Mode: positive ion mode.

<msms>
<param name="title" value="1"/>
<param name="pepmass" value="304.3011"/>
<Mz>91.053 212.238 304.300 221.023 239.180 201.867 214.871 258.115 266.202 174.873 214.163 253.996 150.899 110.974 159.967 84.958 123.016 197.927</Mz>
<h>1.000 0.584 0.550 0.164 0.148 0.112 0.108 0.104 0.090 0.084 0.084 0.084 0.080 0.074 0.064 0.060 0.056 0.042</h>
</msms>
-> Tentative composition C21H38N+. Retention time: 338 s.

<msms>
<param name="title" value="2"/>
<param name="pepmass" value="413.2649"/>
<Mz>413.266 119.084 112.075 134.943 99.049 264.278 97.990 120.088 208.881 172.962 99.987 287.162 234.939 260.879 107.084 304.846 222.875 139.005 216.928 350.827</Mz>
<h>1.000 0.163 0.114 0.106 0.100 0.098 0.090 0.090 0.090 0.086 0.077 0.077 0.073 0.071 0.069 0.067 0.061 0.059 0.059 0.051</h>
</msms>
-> Tentative composition C24H38NaO4+. A better scan would help confirm this. Retention time: 339 s.

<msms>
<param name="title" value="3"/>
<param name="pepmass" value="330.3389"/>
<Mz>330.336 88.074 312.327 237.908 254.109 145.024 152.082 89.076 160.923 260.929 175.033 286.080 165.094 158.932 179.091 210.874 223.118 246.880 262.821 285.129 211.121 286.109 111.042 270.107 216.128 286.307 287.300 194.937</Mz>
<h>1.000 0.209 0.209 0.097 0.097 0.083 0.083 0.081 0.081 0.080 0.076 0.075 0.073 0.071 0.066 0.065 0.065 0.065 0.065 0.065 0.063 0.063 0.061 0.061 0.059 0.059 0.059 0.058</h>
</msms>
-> Tentative composition C20H44NO2+. A better scan would help confirm this. Retention time: 346 s.

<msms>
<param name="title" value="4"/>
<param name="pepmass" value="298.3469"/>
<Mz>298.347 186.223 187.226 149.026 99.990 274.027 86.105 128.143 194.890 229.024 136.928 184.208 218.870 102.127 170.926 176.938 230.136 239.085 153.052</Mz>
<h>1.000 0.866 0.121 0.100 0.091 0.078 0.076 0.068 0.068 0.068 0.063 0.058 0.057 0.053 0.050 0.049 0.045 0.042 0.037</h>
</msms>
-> Small ions: 128.143 C8H18N+, 102.127 C6H16N+. Formula: undetermined. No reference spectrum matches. Retention time: 349 s.

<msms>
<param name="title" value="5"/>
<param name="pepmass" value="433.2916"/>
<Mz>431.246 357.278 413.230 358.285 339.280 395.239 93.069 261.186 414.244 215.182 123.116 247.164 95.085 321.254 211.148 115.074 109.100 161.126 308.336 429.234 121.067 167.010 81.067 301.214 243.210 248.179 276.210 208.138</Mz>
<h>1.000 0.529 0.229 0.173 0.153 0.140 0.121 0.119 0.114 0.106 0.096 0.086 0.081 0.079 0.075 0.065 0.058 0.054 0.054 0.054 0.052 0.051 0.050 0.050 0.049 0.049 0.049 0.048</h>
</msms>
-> Tentative composition C24H42NaO5+. This ion alone may not settle the call. Some main peaks are unassigned, so the spectrum may be mixed. Retention time: 359 s.

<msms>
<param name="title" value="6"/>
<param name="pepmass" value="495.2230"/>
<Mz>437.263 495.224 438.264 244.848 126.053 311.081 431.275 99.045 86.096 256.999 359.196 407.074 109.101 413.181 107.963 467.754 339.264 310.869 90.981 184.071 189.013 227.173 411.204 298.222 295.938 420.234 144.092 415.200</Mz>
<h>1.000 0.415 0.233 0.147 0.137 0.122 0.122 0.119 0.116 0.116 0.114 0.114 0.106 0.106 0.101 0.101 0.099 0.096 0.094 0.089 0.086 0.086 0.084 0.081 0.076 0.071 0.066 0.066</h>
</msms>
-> Small ions: 109.101 C8H13+, 86.096 C5H12N+. Formula: undetermined. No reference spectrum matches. Retention time: 361 s.

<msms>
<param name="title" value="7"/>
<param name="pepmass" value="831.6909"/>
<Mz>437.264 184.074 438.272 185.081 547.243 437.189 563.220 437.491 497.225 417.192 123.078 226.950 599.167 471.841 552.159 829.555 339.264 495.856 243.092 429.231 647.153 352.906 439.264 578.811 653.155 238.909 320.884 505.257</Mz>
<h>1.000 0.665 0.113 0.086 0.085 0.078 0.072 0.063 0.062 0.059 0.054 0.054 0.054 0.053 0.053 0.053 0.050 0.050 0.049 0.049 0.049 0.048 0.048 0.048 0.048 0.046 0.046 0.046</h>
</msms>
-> Tentative composition C47H96N2O7P+. A better scan would help confirm this. Estimated probability 0.72. Retention time: 362 s.
Assigned peaks: m/z 184.074 C12H10NO+; m/z 185.081 C9H13O4+

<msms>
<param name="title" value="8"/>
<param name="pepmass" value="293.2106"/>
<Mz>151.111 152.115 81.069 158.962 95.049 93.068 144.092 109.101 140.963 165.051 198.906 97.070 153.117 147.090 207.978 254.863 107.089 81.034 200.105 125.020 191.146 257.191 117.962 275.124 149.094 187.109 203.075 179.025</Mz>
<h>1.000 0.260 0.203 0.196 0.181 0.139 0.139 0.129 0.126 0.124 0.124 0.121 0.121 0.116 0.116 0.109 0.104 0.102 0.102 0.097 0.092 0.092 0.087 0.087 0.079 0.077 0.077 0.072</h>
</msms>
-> Tentative composition C18H29O3+. Some main peaks are unassigned, so the spectrum may be mixed. Retention time: 365 s.

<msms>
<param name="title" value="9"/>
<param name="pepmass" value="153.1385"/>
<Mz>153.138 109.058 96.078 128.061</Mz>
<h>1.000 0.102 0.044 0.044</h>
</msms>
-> Tentative composition C9H17N2+. Retention time: 369 s.

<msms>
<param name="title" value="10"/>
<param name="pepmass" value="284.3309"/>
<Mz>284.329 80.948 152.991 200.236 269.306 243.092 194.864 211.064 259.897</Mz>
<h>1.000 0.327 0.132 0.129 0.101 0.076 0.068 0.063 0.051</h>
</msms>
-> Tentative composition C19H42N+. A better scan would help confirm this. Retention time: 370 s.

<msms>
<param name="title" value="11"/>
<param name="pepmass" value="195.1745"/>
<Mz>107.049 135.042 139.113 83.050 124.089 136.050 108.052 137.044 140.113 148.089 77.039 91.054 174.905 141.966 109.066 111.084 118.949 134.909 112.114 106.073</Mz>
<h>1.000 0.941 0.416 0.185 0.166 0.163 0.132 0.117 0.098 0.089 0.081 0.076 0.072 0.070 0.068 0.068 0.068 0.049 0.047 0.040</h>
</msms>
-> Likely formula C13H22O ([M+H]+, ion C13H23O+). Retention time: 371 s.

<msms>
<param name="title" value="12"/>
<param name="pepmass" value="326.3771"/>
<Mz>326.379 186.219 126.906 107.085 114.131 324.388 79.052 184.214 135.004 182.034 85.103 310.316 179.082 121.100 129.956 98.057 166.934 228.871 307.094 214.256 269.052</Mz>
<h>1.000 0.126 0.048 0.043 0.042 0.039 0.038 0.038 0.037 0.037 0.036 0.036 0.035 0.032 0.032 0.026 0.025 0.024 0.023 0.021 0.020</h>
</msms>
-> Small ions: 121.100 C9H13+, 107.085 C8H11+. Formula: undetermined. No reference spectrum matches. Retention time: 380 s.

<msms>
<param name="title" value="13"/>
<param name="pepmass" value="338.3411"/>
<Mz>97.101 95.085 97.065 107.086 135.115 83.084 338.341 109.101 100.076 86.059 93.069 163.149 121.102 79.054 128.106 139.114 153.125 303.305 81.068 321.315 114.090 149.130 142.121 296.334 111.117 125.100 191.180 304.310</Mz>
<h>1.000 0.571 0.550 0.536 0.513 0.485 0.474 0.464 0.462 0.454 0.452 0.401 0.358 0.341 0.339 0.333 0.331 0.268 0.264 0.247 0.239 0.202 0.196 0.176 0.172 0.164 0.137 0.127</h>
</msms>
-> Likely formula C22H43NO ([M+H]+, ion C22H44NO+). Estimated probability 0.88. Retention time: 382 s.
Assigned peaks: m/z 79.054 C6H7+; m/z 86.059 C4H8NO+; m/z 93.069 C7H9+; m/z 95.085 C7H11+; m/z 97.065 C6H9O+; m/z 97.101 C7H13+; m/z 100.076 C5H10NO+; m/z 109.101 C8H13+; m/z 111.117 C8H15+; m/z 128.106 C7H14NO+; m/z 135.115 C10H15+; m/z 142.121 C8H16NO+; m/z 303.305 C22H39+ (H2O + NH3 lost); m/z 321.315 C22H41O+ (NH3 lost); m/z 338.341 C22H44NO+ precursor

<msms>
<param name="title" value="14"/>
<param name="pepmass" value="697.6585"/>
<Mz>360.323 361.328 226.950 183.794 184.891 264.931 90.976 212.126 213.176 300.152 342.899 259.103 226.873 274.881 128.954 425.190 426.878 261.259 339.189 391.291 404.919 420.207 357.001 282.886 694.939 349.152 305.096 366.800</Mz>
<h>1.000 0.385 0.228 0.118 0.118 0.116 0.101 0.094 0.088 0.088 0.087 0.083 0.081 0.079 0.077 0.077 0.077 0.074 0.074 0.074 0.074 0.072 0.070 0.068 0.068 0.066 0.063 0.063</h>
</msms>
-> The ion is C44H86N2NaO2+. A better scan would help confirm this. Estimated probability 0.93. Retention time: 385 s.

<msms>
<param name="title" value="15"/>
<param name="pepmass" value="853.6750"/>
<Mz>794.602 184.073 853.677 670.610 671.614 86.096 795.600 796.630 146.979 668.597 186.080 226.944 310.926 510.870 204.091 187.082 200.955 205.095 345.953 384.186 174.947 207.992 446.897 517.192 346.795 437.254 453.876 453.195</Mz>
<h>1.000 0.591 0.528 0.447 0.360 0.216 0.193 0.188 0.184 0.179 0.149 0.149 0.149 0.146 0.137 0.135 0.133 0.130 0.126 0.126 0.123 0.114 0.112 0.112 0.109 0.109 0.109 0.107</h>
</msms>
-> A weak lead: SM 42:1;O3, C47H95N2O7P, [M+Na]+. A better scan would help confirm this. Estimated probability 0.69. Retention time: 389 s.
Assigned peaks: m/z 86.096 C5H12N+; m/z 668.597 C44H78NO3+; m/z 794.602 C44H86NNaO7P+ (C3H9N lost); m/z 853.677 C47H95N2NaO7P+ precursor

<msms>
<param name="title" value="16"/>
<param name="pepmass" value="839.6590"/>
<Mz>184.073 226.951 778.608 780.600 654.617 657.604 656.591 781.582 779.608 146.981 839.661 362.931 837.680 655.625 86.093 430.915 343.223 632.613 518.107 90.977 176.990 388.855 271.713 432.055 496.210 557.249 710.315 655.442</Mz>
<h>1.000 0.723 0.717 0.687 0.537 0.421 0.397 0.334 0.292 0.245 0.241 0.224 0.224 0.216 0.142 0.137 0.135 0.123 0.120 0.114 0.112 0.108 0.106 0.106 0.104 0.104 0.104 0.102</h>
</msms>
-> Tentative composition C46H93N2NaO7P+. Estimated probability 0.66. Retention time: 390 s.
Assigned peaks: m/z 146.981 C2H5NaO4P+; m/z 654.617 C44H80NO2+; m/z 655.442 C33H65N2NaO7P+; m/z 778.608 C44H86NNaO6P+ (C2H7NO lost); m/z 781.582 C42H83N2NaO7P+ (C4H10 lost); m/z 839.661 C46H93N2NaO7P+ precursor

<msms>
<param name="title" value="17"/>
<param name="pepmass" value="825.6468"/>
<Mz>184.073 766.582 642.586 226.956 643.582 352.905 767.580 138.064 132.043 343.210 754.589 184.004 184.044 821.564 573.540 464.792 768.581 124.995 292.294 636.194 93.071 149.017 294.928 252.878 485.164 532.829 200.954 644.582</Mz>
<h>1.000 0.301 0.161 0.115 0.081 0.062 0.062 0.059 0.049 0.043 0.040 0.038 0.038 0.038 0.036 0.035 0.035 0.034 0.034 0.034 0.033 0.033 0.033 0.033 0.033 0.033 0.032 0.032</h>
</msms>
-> Tentative composition C47H90N2O7P+. Estimated probability 0.76. Retention time: 390 s.
Assigned peaks: m/z 184.073 C5H15NO4P+; m/z 754.589 C47H81NO4P+ (H9NO3 lost); m/z 766.582 C45H83O7P+•

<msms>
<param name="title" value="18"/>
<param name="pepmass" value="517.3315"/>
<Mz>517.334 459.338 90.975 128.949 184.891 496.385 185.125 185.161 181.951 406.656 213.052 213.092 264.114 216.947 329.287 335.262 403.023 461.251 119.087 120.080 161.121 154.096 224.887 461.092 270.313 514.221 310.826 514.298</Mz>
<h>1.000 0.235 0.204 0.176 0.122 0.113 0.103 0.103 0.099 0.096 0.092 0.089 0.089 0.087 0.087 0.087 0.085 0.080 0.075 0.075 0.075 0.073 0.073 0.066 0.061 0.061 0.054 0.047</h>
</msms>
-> Small ions: 154.096 C7H12N3O+, 120.080 C8H10N+. Possible markers: 120.080 (phenylalanine immonium). Formula: undetermined. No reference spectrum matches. Retention time: 393 s.

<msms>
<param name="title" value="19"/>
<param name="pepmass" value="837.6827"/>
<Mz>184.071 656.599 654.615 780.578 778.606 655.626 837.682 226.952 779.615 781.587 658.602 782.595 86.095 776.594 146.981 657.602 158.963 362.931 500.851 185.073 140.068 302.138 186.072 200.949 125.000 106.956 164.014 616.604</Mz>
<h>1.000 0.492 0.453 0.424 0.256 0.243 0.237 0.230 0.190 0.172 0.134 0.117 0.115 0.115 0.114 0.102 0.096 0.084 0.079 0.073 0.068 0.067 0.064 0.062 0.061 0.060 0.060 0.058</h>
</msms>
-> Tentative composition C47H95N2NaO6P+. Estimated probability 0.64. Retention time: 394 s.
Assigned peaks: m/z 146.981 C2H5NaO4P+; m/z 778.606 C44H86NNaO6P+ (C3H9N lost); m/z 837.682 C47H95N2NaO6P+ precursor

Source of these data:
Organism: Cutibacterium acnes
MS platform: maXis
Run details: strain: Propionibacterium acnes HL037PA1; extract: methanol; medium: fecal culture medium with bile salts; material: bacterial culture; method: polar C18 reverse phase, positive ESI, maXis Q-ToF; time: 72 h anaerobic incubation
Title: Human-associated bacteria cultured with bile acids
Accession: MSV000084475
